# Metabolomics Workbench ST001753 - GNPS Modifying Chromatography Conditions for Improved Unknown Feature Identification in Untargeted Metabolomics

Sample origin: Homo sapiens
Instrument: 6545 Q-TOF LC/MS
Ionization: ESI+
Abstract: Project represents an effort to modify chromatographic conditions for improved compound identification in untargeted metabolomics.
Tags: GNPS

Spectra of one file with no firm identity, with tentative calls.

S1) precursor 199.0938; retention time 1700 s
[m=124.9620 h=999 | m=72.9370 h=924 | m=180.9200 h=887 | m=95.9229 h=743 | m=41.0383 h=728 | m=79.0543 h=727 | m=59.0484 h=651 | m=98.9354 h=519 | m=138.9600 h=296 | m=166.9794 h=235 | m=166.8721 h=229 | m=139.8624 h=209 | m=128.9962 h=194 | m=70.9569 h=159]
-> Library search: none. No formula scored well. Low-mass fragments fit 59.0484 C3H7O+, 41.0383 C3H5+.

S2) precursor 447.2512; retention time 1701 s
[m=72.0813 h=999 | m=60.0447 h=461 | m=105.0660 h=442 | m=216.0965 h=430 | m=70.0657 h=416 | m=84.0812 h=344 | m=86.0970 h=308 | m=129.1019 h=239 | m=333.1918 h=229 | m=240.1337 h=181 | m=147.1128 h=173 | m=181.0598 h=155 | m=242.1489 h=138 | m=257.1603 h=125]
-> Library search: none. No formula scored well. Low-mass fragments fit 147.1128 C6H15N2O2+, 129.1019 C6H13N2O+, 105.0660 C3H9N2O2+, 86.0970 C5H12N+, 84.0812 C5H10N+, 72.0813 C4H10N+, 70.0657 C4H8N+, 60.0447 C2H6NO+.

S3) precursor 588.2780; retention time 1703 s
[m=588.2753 h=999 (C27H38N7O8+ (precursor)) | m=324.1285 h=304 (C13H18N5O5+) | m=72.0799 h=60 (C4H10N+) | m=583.5550 h=40 | m=441.2077 h=35 (C18H29N6O7+ (C9H9NO lost)) | m=555.2137 h=35 | m=325.1324 h=32 | m=423.1973 h=29 (C18H27N6O6+ (C9H11NO2 lost)) | m=186.0872 h=28 (C7H12N3O3+) | m=223.1209 h=25 | m=536.1917 h=24 | m=296.1358 h=22 | m=140.0814 h=22 (C6H10N3O+) | m=412.1481 h=20]
-> Ion C27H38N7O8+, likely [M+H]+ of C27H37N7O8; structure open. A better scan would help confirm this.

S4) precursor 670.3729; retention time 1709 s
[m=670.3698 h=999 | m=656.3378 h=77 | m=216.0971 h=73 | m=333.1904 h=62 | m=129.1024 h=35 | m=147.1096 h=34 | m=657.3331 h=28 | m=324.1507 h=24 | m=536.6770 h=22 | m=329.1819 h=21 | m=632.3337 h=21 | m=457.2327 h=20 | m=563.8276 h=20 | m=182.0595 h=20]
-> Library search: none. No formula scored well. Low-mass fragments fit 129.1024 C6H13N2O+.

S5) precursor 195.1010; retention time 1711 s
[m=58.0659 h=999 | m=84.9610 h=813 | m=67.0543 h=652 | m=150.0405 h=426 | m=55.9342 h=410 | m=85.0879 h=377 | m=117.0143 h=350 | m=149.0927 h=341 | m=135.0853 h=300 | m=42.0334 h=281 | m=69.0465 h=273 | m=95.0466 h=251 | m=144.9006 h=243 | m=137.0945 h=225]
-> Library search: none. No formula scored well. Low-mass fragments fit 67.0543 C5H7+, 42.0334 C2H4N+.

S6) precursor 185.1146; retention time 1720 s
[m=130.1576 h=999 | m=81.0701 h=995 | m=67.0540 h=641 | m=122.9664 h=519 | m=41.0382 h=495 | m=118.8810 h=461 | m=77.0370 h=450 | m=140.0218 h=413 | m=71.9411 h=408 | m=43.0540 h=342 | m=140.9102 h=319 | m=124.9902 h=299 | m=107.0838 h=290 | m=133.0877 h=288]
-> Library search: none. No formula scored well. Low-mass fragments fit 43.0540 C3H7+.

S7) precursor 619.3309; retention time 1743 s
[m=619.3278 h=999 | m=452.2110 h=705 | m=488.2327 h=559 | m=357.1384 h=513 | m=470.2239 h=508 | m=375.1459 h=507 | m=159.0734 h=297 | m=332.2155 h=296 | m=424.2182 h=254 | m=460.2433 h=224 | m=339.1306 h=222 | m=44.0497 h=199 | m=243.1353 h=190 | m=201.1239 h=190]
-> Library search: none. No formula scored well. Low-mass fragments fit 44.0497 C2H6N+.

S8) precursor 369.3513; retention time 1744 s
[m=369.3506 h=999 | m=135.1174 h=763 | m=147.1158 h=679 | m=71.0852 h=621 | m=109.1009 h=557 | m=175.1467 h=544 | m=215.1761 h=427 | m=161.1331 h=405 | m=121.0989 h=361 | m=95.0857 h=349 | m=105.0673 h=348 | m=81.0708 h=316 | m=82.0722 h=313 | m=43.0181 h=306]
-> The ion is C27H45+.

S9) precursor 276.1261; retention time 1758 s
[m=212.1106 h=999 (C11H18NOS+ (CH2O2 + H2O lost)) | m=154.1224 h=837 (C9H16NO+ (C3H6O3S lost)) | m=132.0102 h=699 (C4H6NO2S+ (C8H16O2 lost)) | m=56.0498 h=641 (C3H6N+) | m=230.1203 h=599 (C11H20NO2S+ (CH2O2 lost)) | m=93.0697 h=598 (C7H9+ (C5H13NO4S lost)) | m=109.1013 h=572 (C8H13+ (C4H9NO4S lost)) | m=86.0054 h=546 (C3H4NS+ (C9H18O4 lost)) | m=97.0103 h=497 (C5H5S+ (C7H17NO4 lost)) | m=172.1325 h=476 (C9H18NO2+ (C3H4O2S lost)) | m=137.0950 h=391 (C9H13O+ (C3H9NO3S lost)) | m=107.0862 h=384 (C8H11+ (C4H11NO4S lost)) | m=76.0218 h=383 (C2H6NS+) | m=276.1241 h=338 (C12H22NO4S+ (precursor))]
-> [M+H]+ of C12H21NO4S; best candidate, uncertain: 2-(7-carboxyheptyl)-1,3-thiazolidine-4-carboxylic acid, O=C(O)CCCCCCCC1NC(C(=O)O)CS1. Likely class: Carboxylic acids and derivatives.
Possible structures for C12H21NO4S [M+H]+ (probability): 0.67 2-(7-carboxyheptyl)-1,3-thiazolidine-4-carboxylic acid, O=C(O)CCCCCCCC1NC(C(=O)O)CS1; 0.33 not listed

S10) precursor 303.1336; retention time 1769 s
[m=243.1124 h=999 (C14H15N2O2+ (C2H4O2 lost)) | m=228.0880 h=449 (C13H12N2O2+•) | m=285.1213 h=254 (C16H17N2O3+ (H2O lost)) | m=226.0852 h=146 (C14H12NO2+ (C2H7NO2 lost)) | m=198.0866 h=83 | m=257.1209 h=75 | m=97.0629 h=68 | m=136.0736 h=67 | m=212.1047 h=62 | m=69.0692 h=61 (C5H9+) | m=122.0593 h=55 (C7H8NO+ (C9H11NO3 lost)) | m=132.0989 h=52 | m=57.0708 h=51 | m=188.0949 h=48]
-> Ion C16H19N2O4+, likely [M+H]+ of C16H18N2O4; structure open.

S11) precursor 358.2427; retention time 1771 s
[m=103.0747 h=999 (C5H11O2+ (*CCOCCOC)) | m=59.0494 h=955 (C3H7O+) | m=89.0599 h=850 (C4H9O2+) | m=133.0860 h=467 (C6H13O3+) | m=45.0340 h=448 (C2H5O+) | m=147.1012 h=199 (C7H15O3+ (*CCOCCOCCOC)) | m=177.1125 h=109 (C8H17O4+ (C7H19NO4 lost)) | m=72.0800 h=76 | m=341.2121 h=76 | m=85.0646 h=54 (C5H9O+) | m=73.0649 h=43 (C4H9O+) | m=280.1527 h=41 | m=298.1509 h=40]
-> [M+NH4]+ of C15H32O8, probably COCCOCCOCCOCCOCCOCCOCCO. Likely class: Organooxygen compounds.
Possible structures for C15H32O8 [M+NH4]+ (probability): 0.76 COCCOCCOCCOCCOCCOCCOCCO; 0.24 not listed

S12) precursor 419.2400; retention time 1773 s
[m=419.2393 h=999 (C20H31N6O4+ (precursor)) | m=175.1183 h=382 (C6H15N4O2+) | m=70.0651 h=175 (C4H8N+) | m=402.2130 h=108 (C20H28N5O4+ (NH3 lost)) | m=217.1324 h=87 (C13H17N2O+) | m=305.1596 h=67 (C15H21N4O3+ (C5H10N2O lost)) | m=401.2282 h=59 (C20H29N6O3+ (H2O lost)) | m=158.0915 h=46 (C6H12N3O2+) | m=245.1272 h=46 (C14H17N2O2+ (C6H14N4O2 lost)) | m=190.0969 h=30 (C10H12N3O+) | m=262.1541 h=27 (C14H20N3O2+ (C6H11N3O2 lost)) | m=322.1843 h=25 | m=120.0810 h=24 (C8H10N+) | m=332.1696 h=22 (C16H22N5O3+ (C4H9NO lost))]
-> Likely prolylphenylalanylarginine, NC(N)=NCCCC(NC(=O)C(Cc1ccccc1)NC(=O)C1CCCN1)C(=O)O or a close isomer (C20H30N6O4, [M+H]+). Likely class: Polypeptides.
Possible structures for C20H30N6O4 [M+H]+ (probability): 0.76 prolylphenylalanylarginine, NC(N)=NCCCC(NC(=O)C(Cc1ccccc1)NC(=O)C1CCCN1)C(=O)O; 0.24 not listed

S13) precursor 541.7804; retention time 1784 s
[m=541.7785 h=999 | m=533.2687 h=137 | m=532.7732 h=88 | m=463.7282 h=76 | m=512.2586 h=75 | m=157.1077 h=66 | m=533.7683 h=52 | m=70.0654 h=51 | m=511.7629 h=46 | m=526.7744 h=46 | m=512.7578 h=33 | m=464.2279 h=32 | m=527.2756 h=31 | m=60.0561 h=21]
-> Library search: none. No formula scored well. Low-mass fragments fit 157.1077 C6H13N4O+, 70.0654 C4H8N+.

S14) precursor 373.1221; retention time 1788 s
[m=373.1208 h=999 (C19H21N2O4S+ (precursor)) | m=355.1100 h=485 (C19H19N2O3S+ (H2O lost)) | m=150.0912 h=356 (C9H12NO+ (*CCc1ccc(C(C)O)cn1)) | m=132.0806 h=126 (C9H10N+) | m=70.0653 h=64 (C4H8N+) | m=151.0983 h=51 (C9H13NO+•) | m=356.1131 h=37 | m=60.0561 h=22]
-> [M+H]+ of C19H20N2O4S, probably Hydroxypioglitazone, CC(O)c1ccc(CCOc2ccc(CC3SC(=O)NC3=O)cc2)nc1. Likely class: Phenol ethers.
Possible structures for C19H20N2O4S [M+H]+ (probability): 0.83 Hydroxypioglitazone, CC(O)c1ccc(CCOc2ccc(CC3SC(=O)NC3=O)cc2)nc1; 0.06 CCc1ccc(C(O)COc2ccc(CC3SC(=O)NC3=O)cc2)nc1; 0.11 not listed

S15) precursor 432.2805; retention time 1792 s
[m=89.0600 h=999 (C4H9O2+ (*CCOCCO)) | m=133.0858 h=719 (C6H13O3+ (*CCOCCOCCO)) | m=45.0342 h=543 (C2H5O+) | m=177.1116 h=211 (C8H17O4+ (*CCOCCOCCOCCO)) | m=415.2532 h=125 (C18H39O10+ (NH3 lost)) | m=87.0438 h=45 (C4H7O2+)]
-> [M+NH4]+ of C18H38O10, probably Nonaethylene glycol, OCCOCCOCCOCCOCCOCCOCCOCCOCCO. Likely class: Organooxygen compounds.
Possible structures for C18H38O10 [M+NH4]+ (probability): 0.86 Nonaethylene glycol, OCCOCCOCCOCCOCCOCCOCCOCCOCCO; 0.14 not listed

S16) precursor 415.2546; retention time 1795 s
[m=89.0599 h=999 (C4H9O2+ (*CCOCCO)) | m=45.0342 h=785 (C2H5O+) | m=133.0859 h=488 (C6H13O3+ (*CCOCCOCCO)) | m=177.1113 h=74 (C8H17O4+ (*CCOCCOCCOCCO)) | m=87.0441 h=62 (C4H7O2+)]
-> [M+H]+ of C18H38O10, probably Nonaethylene glycol, OCCOCCOCCOCCOCCOCCOCCOCCOCCO. Likely class: Organooxygen compounds.
Possible structures for C18H38O10 [M+H]+ (probability): 0.72 Nonaethylene glycol, OCCOCCOCCOCCOCCOCCOCCOCCOCCO; 0.28 not listed

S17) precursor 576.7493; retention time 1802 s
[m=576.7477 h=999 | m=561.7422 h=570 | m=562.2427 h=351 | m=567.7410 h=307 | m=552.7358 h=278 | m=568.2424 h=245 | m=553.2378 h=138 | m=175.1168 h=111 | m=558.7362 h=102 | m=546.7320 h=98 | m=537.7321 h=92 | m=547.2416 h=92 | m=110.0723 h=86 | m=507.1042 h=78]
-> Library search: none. No formula scored well. Neutral losses: H2O to 558.7362.

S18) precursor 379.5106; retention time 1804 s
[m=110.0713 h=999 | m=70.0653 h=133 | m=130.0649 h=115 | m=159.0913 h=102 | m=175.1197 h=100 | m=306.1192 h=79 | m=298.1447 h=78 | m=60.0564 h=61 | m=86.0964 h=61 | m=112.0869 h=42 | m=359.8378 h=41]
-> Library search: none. No formula scored well. Low-mass fragments fit 159.0913 C10H11N2+, 130.0649 C9H8N+, 86.0964 C5H12N+, 70.0653 C4H8N+.

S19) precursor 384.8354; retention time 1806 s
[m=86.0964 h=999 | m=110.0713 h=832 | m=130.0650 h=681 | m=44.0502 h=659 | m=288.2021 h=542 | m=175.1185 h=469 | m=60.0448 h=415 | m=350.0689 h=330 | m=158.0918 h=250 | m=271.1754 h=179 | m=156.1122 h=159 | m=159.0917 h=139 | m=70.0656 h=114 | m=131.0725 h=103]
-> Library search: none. No formula scored well. Low-mass fragments fit 159.0917 C10H11N2+, 158.0918 C6H12N3O2+, 156.1122 C7H14N3O+, 130.0650 C9H8N+, 86.0964 C5H12N+, 70.0656 C4H8N+, 60.0448 C2H6NO+.

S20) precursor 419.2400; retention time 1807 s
[m=419.2383 h=999 (C20H31N6O4+ (precursor)) | m=175.1179 h=370 (C6H15N4O2+) | m=70.0653 h=153 (C4H8N+) | m=402.2110 h=114 (C20H28N5O4+ (NH3 lost)) | m=217.1321 h=102 (C13H17N2O+) | m=245.1256 h=90 (C12H15N5O+•) | m=401.2285 h=62 (C20H29N6O3+ (H2O lost)) | m=305.1569 h=61 | m=322.1833 h=46 | m=120.0805 h=43 (C8H10N+) | m=332.1717 h=31 (C16H22N5O3+ (C4H9NO lost)) | m=176.1192 h=29 | m=190.0967 h=26 (C10H12N3O+) | m=306.1660 h=20]
-> Likely prolylphenylalanylarginine, NC(N)=NCCCC(NC(=O)C(Cc1ccccc1)NC(=O)C1CCCN1)C(=O)O or a close isomer (C20H30N6O4, [M+H]+). Likely class: Polypeptides.
Possible structures for C20H30N6O4 [M+H]+ (probability): 0.74 prolylphenylalanylarginine, NC(N)=NCCCC(NC(=O)C(Cc1ccccc1)NC(=O)C1CCCN1)C(=O)O; 0.26 not listed

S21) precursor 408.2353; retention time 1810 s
[m=408.2331 h=999 (C18H30N7O4+ (precursor)) | m=380.2398 h=740 (C17H30N7O3+ (CO lost)) | m=381.2358 h=106 | m=157.1080 h=87 (C6H13N4O+) | m=363.2098 h=86 | m=254.1598 h=68 (C11H20N5O2+ (C7H10N2O2 lost)) | m=192.1136 h=64 (C10H14N3O+) | m=195.1092 h=57 (C5H15N4O4+) | m=390.2188 h=55 | m=323.2186 h=51 (C15H27N6O2+ (C3H3NO2 lost)) | m=86.0978 h=48 | m=351.2118 h=46 (C16H27N6O3+ (C2H3NO lost)) | m=110.0697 h=46 | m=391.2081 h=46 (C18H27N6O4+ (NH3 lost))]
-> Ion C18H30N7O4+, likely [M+H]+ of C18H29N7O4; structure open. Likely class: Carboxylic acids and derivatives. A better scan would help confirm this.
Possible structures for C18H29N7O4 [M+H]+ (probability): 0.13 N=C(N)NCCCC1NC(=O)C2CCCN2C(=O)C2CCCN2C(=O)CNC1=O (in silico); 0.05 N=C(N)NCCCC1NC(=O)CNC(=O)C2CCCN2C(=O)C2CCCN2C1=O (in silico); 0.82 not listed

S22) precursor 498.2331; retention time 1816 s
[m=120.0808 h=999 (C8H10N+) | m=166.0854 h=542 (C9H12NO2+) | m=121.0840 h=64 | m=351.1760 h=58 | m=167.0905 h=51 | m=438.2069 h=46 | m=110.0716 h=40]
-> Best ion formula, uncertain: C24H36NO10+.

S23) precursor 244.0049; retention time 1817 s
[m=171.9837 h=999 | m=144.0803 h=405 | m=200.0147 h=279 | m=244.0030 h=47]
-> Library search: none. No formula scored well. Neutral losses: CO2 to 200.0147.

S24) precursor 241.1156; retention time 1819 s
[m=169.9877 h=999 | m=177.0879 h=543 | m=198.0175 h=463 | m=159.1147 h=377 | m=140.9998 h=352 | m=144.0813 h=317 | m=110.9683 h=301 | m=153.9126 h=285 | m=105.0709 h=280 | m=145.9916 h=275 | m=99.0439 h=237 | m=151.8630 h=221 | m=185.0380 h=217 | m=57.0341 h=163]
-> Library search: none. No formula scored well. Low-mass fragments fit 99.0439 C5H7O2+, 57.0341 C3H5O+.

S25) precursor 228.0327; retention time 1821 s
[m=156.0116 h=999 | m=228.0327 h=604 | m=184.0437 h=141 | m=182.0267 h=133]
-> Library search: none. Candidate ion formulas, none certain: C9H10NO4S+ 0.89. The first would be C9H9NO4S as [M+H]+. If C9H10NO4S+: peaks explained: 182.0267 C8H8NO2S+, 156.0116 C6H6NO2S+. Neutral losses: CH2O2 to 182.0267.

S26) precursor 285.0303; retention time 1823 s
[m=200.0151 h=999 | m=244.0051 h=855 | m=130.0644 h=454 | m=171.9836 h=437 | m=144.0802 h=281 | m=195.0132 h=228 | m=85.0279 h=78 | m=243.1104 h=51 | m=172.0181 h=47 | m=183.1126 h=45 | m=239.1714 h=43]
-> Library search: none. Candidate ion formulas, none certain: C12H10N2NaO3S+ 0.13. Low-mass fragments fit 85.0279 C4H5O2+.

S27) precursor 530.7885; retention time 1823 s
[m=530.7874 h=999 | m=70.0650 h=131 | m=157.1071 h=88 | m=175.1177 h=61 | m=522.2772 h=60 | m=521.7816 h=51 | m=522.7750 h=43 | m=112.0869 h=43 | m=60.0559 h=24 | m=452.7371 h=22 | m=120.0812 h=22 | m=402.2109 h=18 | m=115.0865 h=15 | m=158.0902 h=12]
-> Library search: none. No formula scored well. Low-mass fragments fit 120.0812 C8H10N+, 115.0865 C5H11N2O+, 70.0650 C4H8N+.

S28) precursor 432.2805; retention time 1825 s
[m=89.0599 h=999 (C4H9O2+) | m=133.0858 h=932 (C6H13O3+) | m=244.0054 h=897 | m=45.0344 h=769 (C2H5O+) | m=415.2514 h=230 (C18H39O10+ (NH3 lost)) | m=177.1100 h=216 | m=200.0132 h=184 | m=70.0652 h=101 (C4H8N+) | m=415.0726 h=85 | m=73.0653 h=77 (C4H9O+) | m=130.0636 h=76 | m=221.1364 h=71 | m=90.0643 h=64 | m=217.0191 h=59 (C4H9O10+)]
-> Best ion formula, uncertain: C18H42NO10+.

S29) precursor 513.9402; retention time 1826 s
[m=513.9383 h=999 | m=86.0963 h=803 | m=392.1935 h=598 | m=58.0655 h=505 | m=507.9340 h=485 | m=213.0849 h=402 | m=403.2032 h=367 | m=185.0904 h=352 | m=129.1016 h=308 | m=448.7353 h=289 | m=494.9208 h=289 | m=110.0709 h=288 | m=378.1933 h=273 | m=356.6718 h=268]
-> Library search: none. No formula scored well. Low-mass fragments fit 110.0709 C5H8N3+, 86.0963 C5H12N+, 58.0655 C3H8N+.
